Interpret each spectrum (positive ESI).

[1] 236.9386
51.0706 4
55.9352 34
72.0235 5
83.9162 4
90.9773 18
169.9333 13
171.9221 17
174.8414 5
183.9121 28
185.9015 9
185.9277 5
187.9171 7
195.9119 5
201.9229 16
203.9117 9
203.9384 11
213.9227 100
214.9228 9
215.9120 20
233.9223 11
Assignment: Reads as inorganic or metal-containing ion. Confidence 0.80. It comes off at 0.5 min.

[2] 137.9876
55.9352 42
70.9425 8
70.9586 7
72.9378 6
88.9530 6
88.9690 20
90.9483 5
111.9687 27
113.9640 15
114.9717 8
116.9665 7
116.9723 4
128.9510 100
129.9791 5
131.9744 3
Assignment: Reads as inorganic or metal-containing ion. Confidence 0.80. It comes off at 0.5 min.

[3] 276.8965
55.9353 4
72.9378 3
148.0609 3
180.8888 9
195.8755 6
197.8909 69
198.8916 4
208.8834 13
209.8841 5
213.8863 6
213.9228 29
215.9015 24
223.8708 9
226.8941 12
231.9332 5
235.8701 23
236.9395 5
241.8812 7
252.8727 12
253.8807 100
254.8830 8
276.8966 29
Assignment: Reads as inorganic or metal-containing ion. Confidence 0.80. It comes off at 0.5 min.

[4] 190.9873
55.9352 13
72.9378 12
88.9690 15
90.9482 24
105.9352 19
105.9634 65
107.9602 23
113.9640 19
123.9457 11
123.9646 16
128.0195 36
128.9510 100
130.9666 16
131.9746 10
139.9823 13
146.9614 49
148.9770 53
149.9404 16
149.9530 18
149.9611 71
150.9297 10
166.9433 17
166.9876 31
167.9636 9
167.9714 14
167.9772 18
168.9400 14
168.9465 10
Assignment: Reads as inorganic or metal-containing ion. Confidence 0.80. It comes off at 0.5 min.

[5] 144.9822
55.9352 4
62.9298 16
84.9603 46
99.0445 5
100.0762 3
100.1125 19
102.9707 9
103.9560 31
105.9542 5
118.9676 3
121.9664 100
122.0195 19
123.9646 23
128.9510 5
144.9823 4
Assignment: Reads as inorganic or metal-containing ion. Confidence 0.80. It comes off at 0.5 min.

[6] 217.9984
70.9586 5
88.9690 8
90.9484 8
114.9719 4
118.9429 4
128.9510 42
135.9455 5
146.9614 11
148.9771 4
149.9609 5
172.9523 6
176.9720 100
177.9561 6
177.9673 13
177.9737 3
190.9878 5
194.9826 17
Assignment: Reads as inorganic or metal-containing ion. Confidence 0.80. It comes off at 0.5 min.

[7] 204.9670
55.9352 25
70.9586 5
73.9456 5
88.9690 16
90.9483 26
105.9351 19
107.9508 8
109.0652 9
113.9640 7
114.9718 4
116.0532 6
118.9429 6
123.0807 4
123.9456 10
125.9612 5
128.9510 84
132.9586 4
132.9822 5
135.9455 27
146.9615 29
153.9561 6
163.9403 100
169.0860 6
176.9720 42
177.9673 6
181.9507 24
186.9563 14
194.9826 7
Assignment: Reads as inorganic or metal-containing ion. Confidence 0.80. It comes off at 0.5 min.

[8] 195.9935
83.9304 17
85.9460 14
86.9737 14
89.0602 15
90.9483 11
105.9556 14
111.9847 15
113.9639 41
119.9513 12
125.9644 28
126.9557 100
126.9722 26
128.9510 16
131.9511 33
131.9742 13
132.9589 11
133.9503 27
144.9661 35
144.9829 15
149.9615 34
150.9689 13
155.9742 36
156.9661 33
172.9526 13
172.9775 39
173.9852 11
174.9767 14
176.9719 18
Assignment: Reads as inorganic or metal-containing ion. Confidence 0.80. It comes off at 0.5 min.

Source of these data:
MS platform: Q Exactive
Study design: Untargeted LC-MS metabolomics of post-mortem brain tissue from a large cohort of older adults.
Sample: run type: blank
Data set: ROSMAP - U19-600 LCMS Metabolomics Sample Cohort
Keywords: brain
